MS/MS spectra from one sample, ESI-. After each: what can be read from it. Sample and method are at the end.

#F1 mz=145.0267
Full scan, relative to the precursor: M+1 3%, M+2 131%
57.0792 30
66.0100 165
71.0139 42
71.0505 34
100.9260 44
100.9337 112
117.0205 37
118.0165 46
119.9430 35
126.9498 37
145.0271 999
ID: The ion is C5HN6-. This scan alone may not settle the call. tR 6.2 min. Energy setting: 40.

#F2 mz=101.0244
55.0190 474 C3H3O-
57.0347 999 C3H5O-
ID: The ion is C4H5O3-. This scan alone may not settle the call. Confidence 0.98. The spectrum may be mixed. tR 6.3 min. Energy setting: 40.

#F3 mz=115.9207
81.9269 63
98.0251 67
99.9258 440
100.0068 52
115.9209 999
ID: Likely inorganic or metal-containing ion. Confidence 0.65. The spectrum may be mixed. tR 6.3 min. Energy setting: 40.

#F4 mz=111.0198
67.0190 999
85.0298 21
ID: Ion C4H3N2O2-, likely [M-H]- of C4H4N2O2; structure open. The spectrum may be mixed. tR 6.3 min. Energy setting: 30.

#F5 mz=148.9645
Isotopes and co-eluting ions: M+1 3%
67.9045 24
76.0506 26
78.9591 696 O3P-
148.9647 999 precursor
ID: Ion C3H2O5P-, likely [M-H]- of C3H3O5P; structure open. Confidence 0.90. tR 6.4 min. Energy setting: 40.
Chance of each structure for C3H5O6P [M-H-H2O]-: Phosphoenolpyruvate, C=C(OP(=O)(O)O)C(=O)O 0.14; something else 0.86

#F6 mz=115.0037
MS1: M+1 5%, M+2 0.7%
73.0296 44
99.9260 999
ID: Ion C4H3O4-, likely [M-H]- of C4H4O4; structure open. Much of the strong signal is not assigned to this ion. tR 6.4 min. Energy setting: 50.

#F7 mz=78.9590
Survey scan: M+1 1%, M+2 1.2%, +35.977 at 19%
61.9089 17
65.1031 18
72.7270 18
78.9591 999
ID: Best ion formula, uncertain: O3P-. Possibly formed in the source. tR 6.4 min. Energy setting: 30.

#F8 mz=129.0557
57.0347 40
85.0295 999 C4H5O2-
129.0563 26 precursor
ID: The ion is C6H9O3-. This scan alone may not settle the call. Confidence 0.98. The spectrum may be mixed. tR 6.4 min. Energy setting: 30.

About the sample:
MS platform: Thermo Orbitrap Exploris 120
Sample metadata: run type: pooled QC; chromatography: HILIC; Premier ZHILIC column (2.1 × 100 mm, 1.7 μm); material: Colon
Dataset: In Vivo Metabolic Flux Analysis of Glycolysis and the Pentose Phosphate Pathway Using U-¹³C-Glucose Stable Isotope Tracing
